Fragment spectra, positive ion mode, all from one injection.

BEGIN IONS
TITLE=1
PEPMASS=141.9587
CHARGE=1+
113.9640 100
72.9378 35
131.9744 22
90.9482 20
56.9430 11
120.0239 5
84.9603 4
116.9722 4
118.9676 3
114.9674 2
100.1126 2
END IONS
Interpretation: Likely inorganic or metal-containing ion. Retention time: 0.2 min.

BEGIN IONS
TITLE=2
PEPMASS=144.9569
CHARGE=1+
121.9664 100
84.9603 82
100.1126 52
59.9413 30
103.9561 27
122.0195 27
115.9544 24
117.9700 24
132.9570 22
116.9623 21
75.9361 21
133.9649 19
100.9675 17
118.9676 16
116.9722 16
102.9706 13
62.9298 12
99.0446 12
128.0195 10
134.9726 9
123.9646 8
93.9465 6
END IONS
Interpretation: Likely inorganic or metal-containing ion. Retention time: 0.2 min.

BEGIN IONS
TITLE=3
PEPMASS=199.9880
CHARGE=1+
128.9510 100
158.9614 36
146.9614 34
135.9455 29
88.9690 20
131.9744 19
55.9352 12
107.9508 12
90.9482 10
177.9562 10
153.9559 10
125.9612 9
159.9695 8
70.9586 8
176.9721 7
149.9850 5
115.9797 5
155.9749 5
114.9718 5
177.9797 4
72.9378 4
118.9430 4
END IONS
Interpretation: Likely inorganic or metal-containing ion. Retention time: 0.2 min.

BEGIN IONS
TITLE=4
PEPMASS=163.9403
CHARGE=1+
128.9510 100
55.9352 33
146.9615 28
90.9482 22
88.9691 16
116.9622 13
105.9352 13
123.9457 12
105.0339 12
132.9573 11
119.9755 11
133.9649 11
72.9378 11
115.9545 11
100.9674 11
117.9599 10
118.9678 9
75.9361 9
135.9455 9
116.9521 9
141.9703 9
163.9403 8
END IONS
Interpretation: Likely inorganic or metal-containing ion. Retention time: 0.2 min.

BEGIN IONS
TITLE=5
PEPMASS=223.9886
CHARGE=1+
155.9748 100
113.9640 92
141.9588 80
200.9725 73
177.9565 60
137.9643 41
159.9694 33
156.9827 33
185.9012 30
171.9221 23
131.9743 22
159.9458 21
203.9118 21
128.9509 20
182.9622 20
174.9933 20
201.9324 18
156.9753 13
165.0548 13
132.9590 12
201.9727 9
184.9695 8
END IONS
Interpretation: Likely inorganic or metal-containing ion. Retention time: 0.3 min.

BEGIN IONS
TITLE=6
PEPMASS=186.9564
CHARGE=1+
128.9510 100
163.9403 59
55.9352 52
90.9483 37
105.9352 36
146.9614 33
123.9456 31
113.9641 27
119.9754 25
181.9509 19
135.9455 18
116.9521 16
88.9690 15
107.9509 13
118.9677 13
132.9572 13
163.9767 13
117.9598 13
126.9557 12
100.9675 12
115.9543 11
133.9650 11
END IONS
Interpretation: Likely inorganic or metal-containing ion. Retention time: 0.3 min.

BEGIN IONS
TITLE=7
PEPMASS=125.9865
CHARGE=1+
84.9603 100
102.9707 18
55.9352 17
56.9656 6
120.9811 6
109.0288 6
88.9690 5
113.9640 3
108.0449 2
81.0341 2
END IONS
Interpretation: Reads as calcium adduct ion (CaC3H4NO2+). Retention time: 0.3 min.

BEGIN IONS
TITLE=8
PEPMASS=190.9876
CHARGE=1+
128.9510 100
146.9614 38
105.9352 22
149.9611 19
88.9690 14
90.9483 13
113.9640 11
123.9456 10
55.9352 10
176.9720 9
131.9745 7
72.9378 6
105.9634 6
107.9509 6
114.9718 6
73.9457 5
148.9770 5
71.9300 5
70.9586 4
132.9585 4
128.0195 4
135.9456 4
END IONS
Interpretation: Likely inorganic or metal-containing ion. Retention time: 0.3 min.

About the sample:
Acquired on: Q Exactive
Study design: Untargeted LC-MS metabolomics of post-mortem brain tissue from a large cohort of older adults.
Sample metadata: run type: blank
Dataset: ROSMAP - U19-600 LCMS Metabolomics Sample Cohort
Keywords: brain
MassIVE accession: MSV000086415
